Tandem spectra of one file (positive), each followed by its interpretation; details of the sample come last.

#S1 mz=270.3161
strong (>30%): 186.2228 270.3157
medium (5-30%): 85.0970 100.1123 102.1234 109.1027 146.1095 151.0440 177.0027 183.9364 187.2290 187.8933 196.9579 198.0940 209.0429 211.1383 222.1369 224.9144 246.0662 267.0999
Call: Best ion formula, uncertain: C18H40N+. Elutes at 5.2 min.

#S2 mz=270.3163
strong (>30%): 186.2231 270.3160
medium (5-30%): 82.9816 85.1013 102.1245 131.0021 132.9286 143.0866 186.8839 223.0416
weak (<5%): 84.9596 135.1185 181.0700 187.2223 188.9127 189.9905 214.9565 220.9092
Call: Ion formula C18H40N+; adduct and structure open. A better scan would help confirm this. Elutes at 5.2 min.

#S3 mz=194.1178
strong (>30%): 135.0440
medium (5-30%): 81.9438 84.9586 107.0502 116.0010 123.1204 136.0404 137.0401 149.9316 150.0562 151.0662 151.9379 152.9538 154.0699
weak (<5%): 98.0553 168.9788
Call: Ion formula C11H16NO2+; adduct and structure open. A better scan would help confirm this. Estimated probability 0.98. Elutes at 5.3 min.
Peaks: 135.0440 = C8H7O2+ (C3H9N lost)

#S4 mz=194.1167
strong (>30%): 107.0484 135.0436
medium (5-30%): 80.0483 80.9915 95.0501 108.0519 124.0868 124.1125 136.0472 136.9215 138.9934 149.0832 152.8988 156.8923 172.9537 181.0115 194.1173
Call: Best ion formula, uncertain: C11H16NO2+. A better scan would help confirm this. Estimated probability 0.89. Elutes at 5.5 min.
Possible structures (probability): (4-carboxyphenyl)methyl-trimethylazanium, C[N+](C)(C)Cc1ccc(C(=O)O)cc1 as [M]+: 0.11 | 2-phenyl-2-(trimethylazaniumyl)acetate, C[N+](C)(C)C(C(=O)[O-])c1ccccc1 as [M+H]+: 0.03 | C[N+](C)(C)CC(=O)c1ccc(O)cc1 as [M]+ (in silico): 0.03 | other: 0.83
Peaks: 194.1173 = precursor | 135.0436 = C8H7O2+ (C3H9N lost) | 124.1125 = C8H14N+ (C3H2O2 lost) | 107.0484 = C7H7O+ (C4H9NO lost)

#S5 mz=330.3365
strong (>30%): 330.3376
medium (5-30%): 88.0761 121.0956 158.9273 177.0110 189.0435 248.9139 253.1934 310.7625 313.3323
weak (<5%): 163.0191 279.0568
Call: Ion formula C20H44NO2+; adduct and structure open. Elutes at 5.8 min.

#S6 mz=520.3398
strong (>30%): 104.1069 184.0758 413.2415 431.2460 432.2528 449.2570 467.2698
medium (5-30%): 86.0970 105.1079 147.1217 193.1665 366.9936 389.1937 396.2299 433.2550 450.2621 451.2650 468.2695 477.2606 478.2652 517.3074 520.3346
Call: A weak lead: LPC 18:2, C26H50NO7P, [M+H]+. Elutes at 6.0 min.

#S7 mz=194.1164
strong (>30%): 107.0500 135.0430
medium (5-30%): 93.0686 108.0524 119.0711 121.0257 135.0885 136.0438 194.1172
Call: Best ion formula, uncertain: C11H16NO2+. A better scan would help confirm this. Elutes at 6.0 min.

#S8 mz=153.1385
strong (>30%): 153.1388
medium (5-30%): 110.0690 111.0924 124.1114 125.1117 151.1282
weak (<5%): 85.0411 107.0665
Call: Best ion formula, uncertain: C9H17N2+. Elutes at 6.4 min.

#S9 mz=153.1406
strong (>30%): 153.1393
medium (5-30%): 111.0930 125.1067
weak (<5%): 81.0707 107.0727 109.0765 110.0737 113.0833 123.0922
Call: Neutral losses: C3H6 to 111.0930. Fragments with one fitting formula: 123.0922 C7H11N2+, 109.0765 C6H9N2+, 81.0707 C6H9+. Elutes at 6.5 min.

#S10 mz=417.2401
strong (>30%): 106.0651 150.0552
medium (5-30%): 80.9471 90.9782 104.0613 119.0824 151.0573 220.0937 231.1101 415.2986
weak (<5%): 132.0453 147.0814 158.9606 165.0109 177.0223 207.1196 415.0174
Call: Best ion formula, uncertain: C23H33N2O5+. A better scan would help confirm this. Estimated probability 0.78. Elutes at 6.6 min.
Peaks: 150.0552 = C8H8NO2+ | 147.0814 = C10H11O+ | 132.0453 = C8H6NO+ | 119.0824 = C4H11N2O2+ | 106.0651 = C7H8N+

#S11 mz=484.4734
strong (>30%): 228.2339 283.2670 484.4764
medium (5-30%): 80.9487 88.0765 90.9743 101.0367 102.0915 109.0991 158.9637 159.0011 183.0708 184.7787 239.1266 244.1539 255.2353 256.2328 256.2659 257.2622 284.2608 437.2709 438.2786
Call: Fragments with one fitting formula: 102.0915 C5H12NO+, 88.0765 C4H10NO+. Elutes at 6.6 min.

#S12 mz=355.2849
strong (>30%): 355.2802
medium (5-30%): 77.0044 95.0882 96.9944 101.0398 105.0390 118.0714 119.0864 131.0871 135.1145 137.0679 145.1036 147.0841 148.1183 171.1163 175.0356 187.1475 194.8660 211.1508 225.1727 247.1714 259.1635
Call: Fragments with one fitting formula: 119.0864 C9H11+. Elutes at 6.7 min.

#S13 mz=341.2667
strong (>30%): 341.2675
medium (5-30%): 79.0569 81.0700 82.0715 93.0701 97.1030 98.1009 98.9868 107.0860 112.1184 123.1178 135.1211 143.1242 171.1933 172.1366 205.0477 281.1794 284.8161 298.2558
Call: Best ion formula, uncertain: C20H37O4+. A better scan would help confirm this. Elutes at 6.7 min.

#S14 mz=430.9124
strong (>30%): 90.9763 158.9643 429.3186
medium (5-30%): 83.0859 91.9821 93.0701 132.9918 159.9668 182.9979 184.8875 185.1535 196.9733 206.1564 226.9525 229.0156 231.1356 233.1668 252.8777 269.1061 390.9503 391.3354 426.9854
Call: Reads as inorganic or metal-containing ion. Estimated probability 0.80. Elutes at 6.7 min.

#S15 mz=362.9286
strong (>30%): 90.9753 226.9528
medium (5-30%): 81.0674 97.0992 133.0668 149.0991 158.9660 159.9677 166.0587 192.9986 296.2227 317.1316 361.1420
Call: Reads as salt cluster ion (C2H9O10SNa6+). Estimated probability 0.97. Elutes at 6.8 min.

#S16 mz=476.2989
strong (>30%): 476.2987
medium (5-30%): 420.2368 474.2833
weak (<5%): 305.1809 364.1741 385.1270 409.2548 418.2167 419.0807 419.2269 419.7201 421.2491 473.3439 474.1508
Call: Best ion formula, uncertain: C25H43NNaO6+. A better scan would help confirm this. Elutes at 6.8 min.

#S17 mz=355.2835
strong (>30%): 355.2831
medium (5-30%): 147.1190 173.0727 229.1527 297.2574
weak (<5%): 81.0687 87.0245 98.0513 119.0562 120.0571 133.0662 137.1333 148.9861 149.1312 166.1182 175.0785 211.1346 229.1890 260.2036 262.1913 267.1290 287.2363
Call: Best ion formula, uncertain: C21H39O4+. A better scan would help confirm this. Elutes at 6.8 min.

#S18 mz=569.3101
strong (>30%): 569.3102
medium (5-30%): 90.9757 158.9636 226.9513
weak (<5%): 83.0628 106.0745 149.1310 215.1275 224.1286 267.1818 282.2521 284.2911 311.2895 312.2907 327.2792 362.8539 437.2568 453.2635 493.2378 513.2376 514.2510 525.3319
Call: Best ion formula, uncertain: C31H46NaO8+. A better scan would help confirm this. Elutes at 6.9 min.

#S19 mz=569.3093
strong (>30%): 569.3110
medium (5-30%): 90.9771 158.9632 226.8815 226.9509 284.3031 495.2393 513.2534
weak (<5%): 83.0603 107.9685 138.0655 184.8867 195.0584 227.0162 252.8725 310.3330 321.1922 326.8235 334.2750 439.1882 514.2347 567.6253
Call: Best ion formula, uncertain: C31H46NaO8+. A better scan would help confirm this. Elutes at 6.9 min.

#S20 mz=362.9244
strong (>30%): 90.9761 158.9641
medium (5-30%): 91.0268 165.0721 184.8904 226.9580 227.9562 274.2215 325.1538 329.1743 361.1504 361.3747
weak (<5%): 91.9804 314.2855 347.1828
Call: Reads as inorganic or metal-containing ion. Estimated probability 0.80. Elutes at 6.9 min.

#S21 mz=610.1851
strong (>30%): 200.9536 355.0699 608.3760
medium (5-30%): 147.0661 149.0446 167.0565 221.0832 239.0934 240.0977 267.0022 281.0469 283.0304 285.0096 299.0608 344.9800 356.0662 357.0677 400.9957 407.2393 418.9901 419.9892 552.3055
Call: Reads as siloxane background ion. Estimated probability 0.95. Elutes at 7.0 min.

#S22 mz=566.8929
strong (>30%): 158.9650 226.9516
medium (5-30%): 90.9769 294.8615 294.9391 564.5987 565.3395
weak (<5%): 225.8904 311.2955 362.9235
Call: Reads as inorganic or metal-containing ion. Estimated probability 0.80. Elutes at 7.0 min.

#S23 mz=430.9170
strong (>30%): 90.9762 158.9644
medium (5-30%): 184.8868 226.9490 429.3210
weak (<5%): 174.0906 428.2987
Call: Reads as salt cluster ion (C6H6O12Na7+). Estimated probability 0.84. Elutes at 7.0 min.

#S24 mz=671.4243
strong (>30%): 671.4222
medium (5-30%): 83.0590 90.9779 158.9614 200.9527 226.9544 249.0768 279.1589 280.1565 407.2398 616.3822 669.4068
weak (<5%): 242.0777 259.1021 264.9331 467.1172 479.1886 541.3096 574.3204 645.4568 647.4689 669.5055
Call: Formula candidates: C36H60N2NaO8+ (score 0.10, explains 63%). Elutes at 7.0 min.

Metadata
Instrument: maXis
Sample metadata: method: polar C18 reverse phase, positive ESI, maXis Q-ToF; time: 72 h anaerobic incubation; extract: methanol; run type: medium control
Project: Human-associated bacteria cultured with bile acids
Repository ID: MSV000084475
